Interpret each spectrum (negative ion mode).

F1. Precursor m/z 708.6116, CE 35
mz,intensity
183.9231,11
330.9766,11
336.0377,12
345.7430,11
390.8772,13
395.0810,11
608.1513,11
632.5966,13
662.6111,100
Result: Best ion formula, uncertain: C43H82NO6-. Estimated probability 0.55. Eluted at 8.9 min.
Peak formulas, by exact mass: 632.5966 C41H78NO3- loss of C2H4O3 | 662.6111 C42H80NO4- loss of CH2O2

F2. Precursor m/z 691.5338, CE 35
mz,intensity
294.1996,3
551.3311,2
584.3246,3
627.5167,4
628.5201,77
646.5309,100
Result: Tentative formulas, best first: C38H75O10- (score 0.36, explains 88%); C45H71O5- (score 0.10, explains 88%). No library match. Eluted at 8.9 min.

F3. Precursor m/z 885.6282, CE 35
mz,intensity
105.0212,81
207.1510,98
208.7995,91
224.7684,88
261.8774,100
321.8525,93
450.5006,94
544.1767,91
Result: Best ion formula, uncertain: C46H91N2NaO10P-. This ion alone may not settle the call. Much of the strong signal is not assigned to this ion. Eluted at 8.8 min.

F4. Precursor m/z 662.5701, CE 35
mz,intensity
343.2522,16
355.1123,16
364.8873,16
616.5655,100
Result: Best ion formula, uncertain: C41H76NO5-. Class: Sphingolipids. Estimated probability 0.85. Eluted at 8.8 min.
Peak formulas, by exact mass: 616.5655 C40H74NO3- loss of CH2O2

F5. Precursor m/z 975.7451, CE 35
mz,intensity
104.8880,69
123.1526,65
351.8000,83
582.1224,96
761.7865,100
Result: Best ion formula, uncertain: C65H99O6-. This scan alone may not settle the call. Much of the strong signal is not assigned to this ion. Eluted at 8.9 min.

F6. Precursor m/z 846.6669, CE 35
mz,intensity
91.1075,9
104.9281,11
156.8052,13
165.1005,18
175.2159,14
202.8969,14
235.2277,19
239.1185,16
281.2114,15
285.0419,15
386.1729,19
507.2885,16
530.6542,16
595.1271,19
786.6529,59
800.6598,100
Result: Best ion formula, uncertain: C47H92NO11-. Estimated probability 0.74. Eluted at 8.8 min.
Peak formulas, by exact mass: 281.2114 C17H29O3- | 800.6598 C46H90NO9- loss of CH2O2

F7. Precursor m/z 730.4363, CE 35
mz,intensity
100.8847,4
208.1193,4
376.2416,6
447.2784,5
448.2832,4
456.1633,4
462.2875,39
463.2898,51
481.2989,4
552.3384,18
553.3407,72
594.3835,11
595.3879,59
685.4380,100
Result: Tentative formulas, best first: C37H64NO13- (score 0.21, explains 97%). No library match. Eluted at 8.8 min.

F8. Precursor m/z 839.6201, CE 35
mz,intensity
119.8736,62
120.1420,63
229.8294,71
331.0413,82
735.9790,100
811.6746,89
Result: Best ion formula, uncertain: C45H89N2NaO8P-. This ion alone may not settle the call. Much of the strong signal is not assigned to this ion. Eluted at 8.9 min.

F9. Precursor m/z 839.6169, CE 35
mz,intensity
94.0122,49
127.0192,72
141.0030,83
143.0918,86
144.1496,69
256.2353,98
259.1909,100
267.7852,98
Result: Best ion formula, uncertain: C45H89N2NaO8P-. This ion alone may not settle the call. Eluted at 8.8 min.

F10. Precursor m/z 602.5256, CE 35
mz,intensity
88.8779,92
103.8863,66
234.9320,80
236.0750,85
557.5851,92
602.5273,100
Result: Reads as inorganic or metal-containing ion. Estimated probability 0.65. Eluted at 8.8 min.

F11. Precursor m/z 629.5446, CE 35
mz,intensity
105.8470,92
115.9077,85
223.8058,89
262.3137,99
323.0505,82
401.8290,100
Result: Reads as inorganic or metal-containing ion. Estimated probability 0.65. Eluted at 8.8 min.

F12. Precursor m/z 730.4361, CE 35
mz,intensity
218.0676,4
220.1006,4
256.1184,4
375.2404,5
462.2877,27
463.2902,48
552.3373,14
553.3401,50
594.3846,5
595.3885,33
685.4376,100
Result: Tentative formulas, best first: C37H64NO13- (score 0.37, explains 96%). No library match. Eluted at 8.9 min.

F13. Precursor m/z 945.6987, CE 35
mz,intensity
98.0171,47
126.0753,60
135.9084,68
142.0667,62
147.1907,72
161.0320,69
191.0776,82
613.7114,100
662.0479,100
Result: Best ion formula, uncertain: C56H97O11-. This scan alone may not settle the call. Much of the strong signal is not assigned to this ion. Eluted at 8.8 min.

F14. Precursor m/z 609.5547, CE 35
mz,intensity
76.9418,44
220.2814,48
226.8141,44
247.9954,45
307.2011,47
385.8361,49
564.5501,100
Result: Composition C37H73N2O4-; not identified further. This scan alone may not settle the call. Much of the strong signal is not assigned to this ion. Eluted at 8.9 min.

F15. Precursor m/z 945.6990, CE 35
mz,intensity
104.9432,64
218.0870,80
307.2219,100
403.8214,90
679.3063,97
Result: Best ion formula, uncertain: C56H97O11-. This scan alone may not settle the call. Much of the strong signal is not assigned to this ion. Eluted at 8.8 min.

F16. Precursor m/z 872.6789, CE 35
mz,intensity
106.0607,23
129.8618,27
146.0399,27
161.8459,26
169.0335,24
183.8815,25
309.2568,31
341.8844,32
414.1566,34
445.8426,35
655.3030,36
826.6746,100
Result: Best ion formula, uncertain: C49H94NO11-. This scan alone may not settle the call. Much of the strong signal is not assigned to this ion. Eluted at 8.9 min.

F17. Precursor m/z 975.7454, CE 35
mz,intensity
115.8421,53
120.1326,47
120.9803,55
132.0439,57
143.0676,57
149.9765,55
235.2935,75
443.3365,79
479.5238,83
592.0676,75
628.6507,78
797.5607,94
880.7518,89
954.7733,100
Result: Best ion formula, uncertain: C65H99O6-. This scan alone may not settle the call. Much of the strong signal is not assigned to this ion. Eluted at 8.8 min.

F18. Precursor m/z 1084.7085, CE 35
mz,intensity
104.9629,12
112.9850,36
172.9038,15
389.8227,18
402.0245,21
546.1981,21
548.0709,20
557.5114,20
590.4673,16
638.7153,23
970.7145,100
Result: Composition C56H103NNaO17-; not identified further. This ion alone may not settle the call. Eluted at 8.8 min.

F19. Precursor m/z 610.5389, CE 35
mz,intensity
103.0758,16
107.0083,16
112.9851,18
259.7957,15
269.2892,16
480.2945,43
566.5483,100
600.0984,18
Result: Best ion formula, uncertain: C37H72NO5-. Much of the strong signal is not assigned to this ion. Eluted at 8.8 min.

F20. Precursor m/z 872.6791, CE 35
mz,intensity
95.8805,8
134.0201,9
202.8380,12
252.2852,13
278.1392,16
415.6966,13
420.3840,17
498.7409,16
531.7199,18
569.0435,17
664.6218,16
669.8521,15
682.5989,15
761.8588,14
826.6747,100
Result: Best ion formula, uncertain: C49H94NO11-. This scan alone may not settle the call. Estimated probability 0.77. Eluted at 8.8 min.
Peak formulas, by exact mass: 278.1392 C15H20NO4- | 420.3840 C27H50NO2- | 664.6218 C42H82NO4- | 682.5989 C41H80NO6- | 826.6747 C48H92NO9- loss of CH2O2

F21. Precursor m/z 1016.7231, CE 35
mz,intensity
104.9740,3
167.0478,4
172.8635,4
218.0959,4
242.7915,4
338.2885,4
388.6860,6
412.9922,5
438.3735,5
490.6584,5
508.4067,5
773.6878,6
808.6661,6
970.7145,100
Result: Composition C55H102NO15-; not identified further. Class: Sphingolipids. This scan alone may not settle the call. Estimated probability 0.97. Eluted at 8.8 min.
Peak formulas, by exact mass: 218.0959 C16H12N- | 438.3735 C30H48NO- | 773.6878 C46H93O8- | 808.6661 C48H90NO8- | 970.7145 C54H100NO13- loss of CH2O2

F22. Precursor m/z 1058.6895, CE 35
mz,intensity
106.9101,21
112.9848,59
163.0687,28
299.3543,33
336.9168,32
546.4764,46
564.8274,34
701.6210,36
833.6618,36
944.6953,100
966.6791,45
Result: Best ion formula, uncertain: C54H101NNaO17-. This ion alone may not settle the call. Estimated probability 0.63. Eluted at 8.9 min.
Peak formulas, by exact mass: 112.9848 C2H2NaO4- | 701.6210 C42H85O7-

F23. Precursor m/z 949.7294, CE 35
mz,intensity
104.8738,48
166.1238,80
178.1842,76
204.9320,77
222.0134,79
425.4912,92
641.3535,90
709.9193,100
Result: Best ion formula, uncertain: C63H97O6-. This scan alone may not settle the call. Much of the strong signal is not assigned to this ion. Eluted at 8.8 min.

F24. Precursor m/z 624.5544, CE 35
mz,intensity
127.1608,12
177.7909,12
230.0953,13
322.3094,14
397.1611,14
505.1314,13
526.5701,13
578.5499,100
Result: Best ion formula, uncertain: C38H74NO5-. Class: Sphingolipids. Estimated probability 0.81. Eluted at 8.9 min.
Peak formulas, by exact mass: 322.3094 C21H40NO- | 578.5499 C37H72NO3- loss of CH2O2

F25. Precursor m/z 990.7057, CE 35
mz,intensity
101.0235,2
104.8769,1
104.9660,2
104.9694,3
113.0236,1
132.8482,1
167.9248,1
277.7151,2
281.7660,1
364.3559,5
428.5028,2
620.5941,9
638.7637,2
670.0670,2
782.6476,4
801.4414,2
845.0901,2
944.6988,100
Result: Best ion formula, uncertain: C53H100NO15-. This scan alone may not settle the call. Estimated probability 0.73. Eluted at 8.9 min.
Peak formulas, by exact mass: 364.3559 C24H46NO- | 620.5941 C40H78NO3- | 944.6988 C52H98NO13- loss of CH2O2

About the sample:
Sample origin: Homo sapiens
MS platform: Obitrap ID-X Tribrid
Clinical group: deceased body donor
Method: HILIC, negative ESI, metabolomics
Time: 2-10 days (fresh, pre-placement)
Decomposition stage: Fresh
Material: tibial bone
Title: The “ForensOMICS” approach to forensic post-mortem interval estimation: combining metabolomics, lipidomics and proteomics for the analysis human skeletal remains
